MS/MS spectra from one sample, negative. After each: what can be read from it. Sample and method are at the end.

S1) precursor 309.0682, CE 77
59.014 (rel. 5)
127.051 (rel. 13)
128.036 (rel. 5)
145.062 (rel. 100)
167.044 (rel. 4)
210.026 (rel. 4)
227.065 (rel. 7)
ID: Low-mass fragments fit 128.036 C5H6NO3-, 127.051 C5H7N2O2-, 59.014 C2H3O2-. Candidate ion formulas, none certain: C17H10FN2O3- 0.85; C10H18N2O5PS- 0.13. If right, neutral C17H11FN2O3, [M-H]-. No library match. tR 6.8 min.

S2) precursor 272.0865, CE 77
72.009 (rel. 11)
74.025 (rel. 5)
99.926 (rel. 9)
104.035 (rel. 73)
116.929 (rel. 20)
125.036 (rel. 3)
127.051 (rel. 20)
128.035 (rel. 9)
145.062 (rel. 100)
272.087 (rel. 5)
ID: Low-mass fragments fit 145.062 C5H9N2O3-, 128.035 C5H6NO3-, 127.051 C5H7N2O2-, 104.035 C3H6NO3-, 74.025 C2H4NO2-, 72.009 C2H2NO2-. No formula scored well. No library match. tR 6.9 min.

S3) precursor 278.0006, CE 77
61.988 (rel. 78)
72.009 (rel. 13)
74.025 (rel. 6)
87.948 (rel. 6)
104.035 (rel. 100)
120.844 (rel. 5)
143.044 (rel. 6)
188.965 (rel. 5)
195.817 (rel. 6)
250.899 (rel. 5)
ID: Candidate ion formulas, none certain: C7H9N3O5PS- 0.55. If C7H9N3O5PS-: fragments: 74.025 C2H4NO2-, 72.009 C2H2NO2-. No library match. tR 6.9 min.

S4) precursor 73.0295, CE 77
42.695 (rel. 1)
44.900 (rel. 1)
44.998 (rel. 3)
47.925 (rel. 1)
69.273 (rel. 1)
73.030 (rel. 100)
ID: Ion formula C3H5O2-; adduct and structure open. tR 6.9 min.

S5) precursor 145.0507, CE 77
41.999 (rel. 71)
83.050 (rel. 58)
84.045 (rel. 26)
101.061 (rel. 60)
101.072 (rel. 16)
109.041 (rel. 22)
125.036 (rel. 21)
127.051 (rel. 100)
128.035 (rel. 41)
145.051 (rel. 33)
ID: Ion formula C6H9O4-; adduct and structure open. Some main peaks are unassigned, so the spectrum may be mixed. The spectrum may be mixed. tR 6.9 min.

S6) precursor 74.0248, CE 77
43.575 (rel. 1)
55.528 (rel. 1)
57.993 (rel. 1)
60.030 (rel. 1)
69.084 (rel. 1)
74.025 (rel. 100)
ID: Ion formula C2H4NO2-; adduct and structure open. May be an in-source fragment. tR 6.9 min.

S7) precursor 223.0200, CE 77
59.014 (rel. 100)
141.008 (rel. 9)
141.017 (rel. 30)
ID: Likely salt cluster ion: C6H9O6Na2-. A better scan would help confirm this. (p = 0.95). tR 7.0 min.

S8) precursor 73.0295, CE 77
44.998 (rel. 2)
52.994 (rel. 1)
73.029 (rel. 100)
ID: Ion formula C3H5O2-; adduct and structure open. (p = 1.00). tR 7.0 min.
Chance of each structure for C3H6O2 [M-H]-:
0.10 propionate, CCC(=O)O
0.06 Hydroxyacetone, CC(=O)CO
0.04 Methyl acetate, COC(C)=O
0.80 other
Peaks:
44.998 CHO2- loss of C2H4
73.029 precursor

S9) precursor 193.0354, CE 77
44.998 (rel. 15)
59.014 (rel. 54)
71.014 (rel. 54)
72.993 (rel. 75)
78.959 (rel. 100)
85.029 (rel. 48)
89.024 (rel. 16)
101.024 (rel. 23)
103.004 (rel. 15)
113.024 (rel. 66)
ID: Tentatively 2,3,4,5-tetrahydroxy-6-oxohexanoic acid, O=CC(O)C(O)C(O)C(O)C(=O)O or a related isomer (C6H10O7, [M-H]-). (p = 0.61). tR 7.0 min.
Chance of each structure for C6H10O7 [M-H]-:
0.61 2,3,4,5-tetrahydroxy-6-oxohexanoic acid, O=CC(O)C(O)C(O)C(O)C(=O)O
0.15 Glucuronic acid, O=C(O)C1OC(O)C(O)C(O)C1O
0.04 2,3,4-trihydroxy-3-(hydroxymethyl)-5-oxopentanoic acid, O=CC(O)C(O)(CO)C(O)C(=O)O
0.20 other
Peaks:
44.998 CHO2-
59.014 C2H3O2-
71.014 C3H3O2-
72.993 C2HO3-
85.029 C4H5O2-
89.024 C3H5O3-
101.024 C4H5O3- loss of C2H4O4
103.004 C3H3O4- loss of C3H6O3
113.024 C5H5O3- loss of CH4O4

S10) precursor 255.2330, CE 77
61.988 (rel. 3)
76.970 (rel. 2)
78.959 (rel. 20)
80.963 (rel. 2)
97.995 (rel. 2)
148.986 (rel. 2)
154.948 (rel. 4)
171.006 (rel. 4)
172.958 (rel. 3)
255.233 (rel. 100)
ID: Ion formula C16H31O2-; adduct and structure open. tR 7.0 min.

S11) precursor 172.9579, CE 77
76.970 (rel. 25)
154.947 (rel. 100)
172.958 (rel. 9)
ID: Likely inorganic or metal-containing ion. (p = 0.80). tR 7.0 min.

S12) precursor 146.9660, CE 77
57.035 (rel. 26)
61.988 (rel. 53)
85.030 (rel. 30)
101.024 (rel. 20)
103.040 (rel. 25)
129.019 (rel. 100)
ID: No formula scored well. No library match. The spectrum may be mixed. tR 7.0 min.

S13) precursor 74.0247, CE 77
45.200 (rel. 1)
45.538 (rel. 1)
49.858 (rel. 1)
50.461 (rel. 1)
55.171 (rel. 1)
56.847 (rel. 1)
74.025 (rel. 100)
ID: Ion formula C2H4NO2-; adduct and structure open. A better scan would help confirm this. tR 7.0 min.

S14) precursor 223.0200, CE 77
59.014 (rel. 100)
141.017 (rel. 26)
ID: Likely salt cluster ion: C6H9O6Na2-. (p = 0.97). tR 7.0 min.

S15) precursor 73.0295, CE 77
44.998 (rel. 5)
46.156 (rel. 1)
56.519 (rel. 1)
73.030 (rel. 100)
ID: Ion formula C3H5O2-; adduct and structure open. A better scan would help confirm this. (p = 0.98). tR 7.1 min.
Chance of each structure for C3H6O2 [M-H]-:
0.09 propionate, CCC(=O)O
0.05 Hydroxyacetone, CC(=O)CO
0.03 Methyl acetate, COC(C)=O
0.83 other
Peaks:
44.998 CHO2- loss of C2H4
73.030 precursor

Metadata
Source: Mus musculus
Instrument: Thermo orbitrap exploris 240
Preparation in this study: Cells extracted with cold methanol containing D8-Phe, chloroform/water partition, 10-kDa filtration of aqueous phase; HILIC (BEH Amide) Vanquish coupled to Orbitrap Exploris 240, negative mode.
Run details: time: 24 h; treatment: 13C-labelled BCAA (Leu, Ile, Val) tracer; material: differentiated brown adipocytes; genotype: MBC knockout; Cell
Title: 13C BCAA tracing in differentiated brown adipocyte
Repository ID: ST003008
